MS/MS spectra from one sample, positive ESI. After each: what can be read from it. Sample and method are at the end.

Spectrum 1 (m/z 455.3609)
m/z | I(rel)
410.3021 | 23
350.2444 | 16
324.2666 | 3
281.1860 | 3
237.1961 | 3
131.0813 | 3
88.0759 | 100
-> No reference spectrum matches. Formula candidates: C24H47N4O4+ (97% of fragment height). Losses from the precursor: C2H7N to 410.3021. Fragments with one fitting formula: 88.0759 C4H10NO+. Eluted at 4.9 min.

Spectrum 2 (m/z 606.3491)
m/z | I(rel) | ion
571.3126 | 20 | C29H47O11+ (loss of H2O + NH3)
553.3010 | 28 | C29H45O10+ (loss of 2 H2O + NH3)
415.2334 | 29 | C21H35O8+
401.2174 | 50 | C20H33O8+
397.2226 | 19 | C21H33O7+
383.2070 | 43 | C20H31O7+
227.1281 | 100 | C12H19O4+
213.1124 | 47 | C11H17O4+
189.1123 | 31 | C9H17O4+
175.0966 | 15 | C8H15O4+
171.1017 | 22 | C9H15O3+
125.0963 | 44 | C8H13O+
97.1013 | 29 | C7H13+
83.0858 | 21 | C6H11+
-> Tentative composition C29H52NO12+. Eluted at 4.9 min.

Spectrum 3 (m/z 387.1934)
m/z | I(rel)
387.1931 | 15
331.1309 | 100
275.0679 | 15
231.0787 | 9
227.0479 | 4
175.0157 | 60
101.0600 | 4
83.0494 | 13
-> Tentative composition C21H27N2O5+. Eluted at 5.0 min.

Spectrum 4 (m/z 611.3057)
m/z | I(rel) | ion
611.3045 | 100 | C29H48NaO12+ (precursor)
437.2162 | 9 | 
423.1995 | 16 | C20H32NaO8+
285.2425 | 14 | C17H33O3+
227.1284 | 8 | C12H19O4+
213.1126 | 3 | C11H17O4+
211.0945 | 14 | C9H16NaO4+
197.0786 | 7 | C8H14NaO4+
189.1133 | 2 | C9H17O4+
171.1023 | 2 | C9H15O3+
155.0104 | 3 | 
125.0965 | 4 | C8H13O+
97.1015 | 4 | C7H13+
83.0859 | 2 | C6H11+
-> Tentative composition C29H48NaO12+. Eluted at 5.0 min.

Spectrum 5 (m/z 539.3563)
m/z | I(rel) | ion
539.3559 | 31 | C26H47N6O6+ (precursor)
479.2982 | 100 | C23H39N6O5+ (loss of C3H8O)
453.3188 | 54 | C22H41N6O4+ (loss of C4H6O2)
436.2924 | 23 | C22H38N5O4+
337.1884 | 5 | C16H25N4O4+
255.1092 | 4 | 
229.1285 | 2 | 
212.1034 | 8 | C9H14N3O3+
144.0406 | 2 | 
130.0249 | 20 | C3H4N3O3+
83.0858 | 4 | C6H11+
-> Tentative composition C26H47N6O6+. Estimated probability 0.50. Eluted at 5.0 min.

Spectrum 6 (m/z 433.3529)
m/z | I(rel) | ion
433.3533 | 100 | C25H45N4O2+ (precursor)
416.3275 | 16 | C25H42N3O2+ (loss of NH3)
237.1965 | 19 | C14H25N2O+
220.1706 | 6 | C14H22NO+
197.1651 | 4 | C11H21N2O+
194.1906 | 4 | C13H24N+
154.1593 | 16 | C10H20N+
137.1327 | 6 | C10H17+
136.0840 | 4 | 
135.0806 | 7 | C9H11O+
120.0890 | 12 | 
119.0857 | 20 | C9H11+
95.0856 | 4 | C7H11+
81.0701 | 3 | C6H9+
-> Tentative composition C25H45N4O2+. A better scan would help confirm this. Estimated probability 0.73. Eluted at 5.0 min.

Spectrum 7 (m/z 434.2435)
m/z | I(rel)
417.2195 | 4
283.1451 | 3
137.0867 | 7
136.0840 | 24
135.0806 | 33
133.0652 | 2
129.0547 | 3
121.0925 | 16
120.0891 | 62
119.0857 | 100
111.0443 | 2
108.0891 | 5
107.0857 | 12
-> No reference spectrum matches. Formula candidates: C26H32N3O3+ (76% of fragment height). Fragments with one fitting formula: 135.0806 C9H11O+, 119.0857 C9H11+, 107.0857 C8H11+. Eluted at 5.1 min.

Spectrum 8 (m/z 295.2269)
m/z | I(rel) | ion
295.2263 | 37 | C18H31O3+ (precursor)
277.2164 | 65 | C18H29O2+ (loss of H2O)
161.1330 | 16 | C12H17+
158.9645 | 48 | 
133.1014 | 19 | C10H13+
109.1013 | 21 | C8H13+
107.0857 | 19 | C8H11+
105.0702 | 16 | C8H9+
95.0855 | 33 | C7H11+
93.0700 | 31 | C7H9+
90.9768 | 100 | 
83.0858 | 17 | C6H11+
81.0701 | 47 | C6H9+
79.0545 | 29 | C6H7+
-> The ion is C18H31O3+. Estimated probability 1.00. Eluted at 5.2 min.

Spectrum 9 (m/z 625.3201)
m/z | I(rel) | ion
625.3201 | 100 | C30H50NaO12+ (precursor)
437.2150 | 24 | C21H34NaO8+
415.2328 | 1 | C21H35O8+
299.2592 | 1 | 
249.1106 | 1 | 
227.1282 | 12 | C12H19O4+
211.0944 | 20 | C9H16NaO4+
189.1127 | 3 | C9H17O4+
171.1021 | 3 | C9H15O3+
135.0806 | 1 | C9H11O+
125.0964 | 6 | C8H13O+
107.0858 | 1 | C8H11+
97.1013 | 5 | C7H13+
79.0545 | 1 | 
-> Tentative composition C30H50NaO12+. Eluted at 5.2 min.

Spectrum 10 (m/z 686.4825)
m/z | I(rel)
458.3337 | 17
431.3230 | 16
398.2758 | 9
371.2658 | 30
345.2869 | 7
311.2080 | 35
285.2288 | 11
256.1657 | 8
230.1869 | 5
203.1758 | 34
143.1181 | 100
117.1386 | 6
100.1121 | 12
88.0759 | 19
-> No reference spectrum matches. No confident formula. Fragments with one fitting formula: 143.1181 C7H15N2O+, 117.1386 C6H17N2+, 100.1121 C6H14N+, 88.0759 C4H10NO+. Eluted at 5.2 min.

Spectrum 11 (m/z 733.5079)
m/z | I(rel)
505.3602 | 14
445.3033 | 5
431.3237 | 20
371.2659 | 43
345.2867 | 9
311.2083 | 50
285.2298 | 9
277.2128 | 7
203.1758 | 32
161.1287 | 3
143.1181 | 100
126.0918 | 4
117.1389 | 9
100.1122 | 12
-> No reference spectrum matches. Formula candidates: C35H69N6O10+ (100% of fragment height). Fragments with one fitting formula: 143.1181 C7H15N2O+, 117.1389 C6H17N2+, 100.1122 C6H14N+. Eluted at 5.2 min.

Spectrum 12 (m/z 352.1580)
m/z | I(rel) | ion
335.1317 | 100 | C18H23O4S+ (loss of NH3)
293.0846 | 12 | C15H17O4S+ (loss of C3H9N)
251.0376 | 6 | C12H11O4S+
199.0426 | 23 | C9H11O3S+
163.0867 | 6 | 
156.9957 | 34 | C6H5O3S+
151.0755 | 2 | 
121.0398 | 3 | 
109.0286 | 3 | 
-> Tentative composition C18H26NO4S+. Estimated probability 0.56. Eluted at 5.5 min.

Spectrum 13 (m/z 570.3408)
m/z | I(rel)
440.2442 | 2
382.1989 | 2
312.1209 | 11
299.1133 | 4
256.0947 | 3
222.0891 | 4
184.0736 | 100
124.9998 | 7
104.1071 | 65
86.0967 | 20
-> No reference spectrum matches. Formula candidates: C31H49NNaO7+ (92% of fragment height). Fragments with one fitting formula: 104.1071 C5H14NO+, 86.0967 C5H12N+. Often a marker: 104.1071 (choline); isomers are possible. Eluted at 5.5 min.

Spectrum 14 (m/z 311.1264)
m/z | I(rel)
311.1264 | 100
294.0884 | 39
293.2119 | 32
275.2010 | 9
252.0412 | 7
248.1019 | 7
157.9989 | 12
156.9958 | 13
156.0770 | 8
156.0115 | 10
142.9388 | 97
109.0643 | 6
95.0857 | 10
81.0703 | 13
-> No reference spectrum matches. No confident formula. Fragments with one fitting formula: 156.0770 C6H10N3O2+, 95.0857 C7H11+, 81.0703 C6H9+. Eluted at 5.6 min.

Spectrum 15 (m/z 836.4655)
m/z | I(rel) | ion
601.3206 | 4 | C30H49O12+
529.2642 | 4 | C26H41O11+
401.2173 | 24 | C20H33O8+
383.2065 | 3 | 
329.1599 | 14 | C16H25O7+
311.1496 | 3 | 
255.1593 | 9 | C14H23O4+
201.1124 | 100 | C10H17O4+
183.1018 | 32 | C10H15O3+
147.0653 | 19 | C6H11O4+
129.0548 | 56 | C6H9O3+
111.0442 | 57 | C6H7O2+
101.0599 | 24 | C5H9O2+
83.0492 | 6 | C5H7O+
-> Ion C40H70NO17+, likely [M+NH4]+ of C40H66O17; structure open. Estimated probability 0.81. Eluted at 5.7 min.
Structure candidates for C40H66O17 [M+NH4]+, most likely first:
O=C(O)CCCCC(=O)OCCCCOC(=O)CCCCC(=O)OCCCCOC(=O)CCCCC(=O)OCCCCOC(=O)CCCCC(=O)OCCCCO (in silico): 20%
other: 80%

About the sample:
Organism: Mus musculus
Mass spectrometer: Q Exactive
Study design: Fecal metabolomics of mice in four groups combining bile salt hydrolase status (BSH+ or BSH-) with air or intermittent hypoxia exposure. The study asks how hypoxia and bile salt hydrolase activity change the fecal bile acid and metabolite profile.
Material: feces
Study: IHCair BSH mouse fecal QE
